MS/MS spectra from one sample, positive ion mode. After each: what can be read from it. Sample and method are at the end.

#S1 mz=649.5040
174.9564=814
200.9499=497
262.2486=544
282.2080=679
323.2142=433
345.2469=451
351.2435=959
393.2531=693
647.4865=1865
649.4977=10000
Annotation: No annotation. Eluted at 540 s.

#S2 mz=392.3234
95.0612=795 C5H7N2+
145.1023=535 C11H13+
319.3090=10000 C21H39N2+ (loss of C2H3NO2)
320.3144=1387
331.3115=521 C22H39N2+ (loss of CH3NO2)
332.3094=466 C21H38N3+ (loss of C2H4O2)
346.3210=5298 C22H40N3+ (loss of CH2O2)
347.3146=1123
348.3354=2251 C22H42N3+ (loss of CO2)
392.3249=5928 C23H42N3O2+ precursor
Annotation: C23H42N3O2+; most likely C23H41N3O2 as [M+H]+. No structure assigned. (p = 0.85). Eluted at 308 s.
Chance of each structure for C23H41N3O2 [M+H]+: CCCCCCCCC=CCCCCCCCNC(Cc1cnc[nH]1)C(=O)O (in silico), p=9% | CCCCCCCCCCCCCCCCC1NC(C(=O)O)Cc2[nH]cnc21 (in silico), p=6% | other, p=85%

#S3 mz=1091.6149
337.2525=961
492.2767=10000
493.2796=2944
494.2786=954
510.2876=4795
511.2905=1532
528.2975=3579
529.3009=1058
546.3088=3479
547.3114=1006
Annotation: Ion formula probably C54H95N2O16S2+. Another ion of the same compound would help confirm this. (p = 0.83). Eluted at 248 s.

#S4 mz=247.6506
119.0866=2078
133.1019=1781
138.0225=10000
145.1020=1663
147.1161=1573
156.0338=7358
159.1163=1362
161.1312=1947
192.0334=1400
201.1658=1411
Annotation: No annotation. Eluted at 271 s.

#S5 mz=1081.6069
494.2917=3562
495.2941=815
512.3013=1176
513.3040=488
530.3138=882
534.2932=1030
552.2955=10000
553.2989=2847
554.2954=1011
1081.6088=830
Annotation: The ion is C54H94N2NaO14S2+. Some main peaks are unassigned, so the spectrum may be mixed. Eluted at 272 s.

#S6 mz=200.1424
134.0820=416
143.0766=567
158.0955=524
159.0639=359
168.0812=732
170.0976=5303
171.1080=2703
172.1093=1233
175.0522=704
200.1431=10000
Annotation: Ion formula probably C14H18N+. The call may need more than this one scan. Eluted at 363 s.

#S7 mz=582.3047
192.0308=10000
193.0288=784
194.0284=695
395.2519=1730
413.2642=1870 C24H38NaO4+ (loss of C4H11NO4S)
496.2485=942
528.2700=1150
529.2801=764
546.2869=1475
564.2986=851 C28H47NNaO7S+ (loss of H2O)
Annotation: Ion formula probably C28H49NNaO8S+. (p = 0.55). Eluted at 261 s.
Chance of each structure for C28H49NO8S [M+Na]+: CC(CCC(=O)N(CCO)CCS(=O)(=O)O)C1CCC2C3C(O)CC4CC(O)CCC4(C)C3CC(O)C12C, p=23% | other, p=77%

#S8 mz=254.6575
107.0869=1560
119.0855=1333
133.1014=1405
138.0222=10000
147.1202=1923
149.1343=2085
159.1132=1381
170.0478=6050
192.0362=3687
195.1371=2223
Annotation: No confident match or formula. Eluted at 285 s.

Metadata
Source given for the study: animalia
Acquired on: maXis
Preparation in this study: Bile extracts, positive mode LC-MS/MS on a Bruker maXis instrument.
Material: bile
Method: positive mode LC-MS/MS, maXis
Data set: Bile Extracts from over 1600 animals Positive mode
Keywords: Bile Acids, Animals, Bile Salts
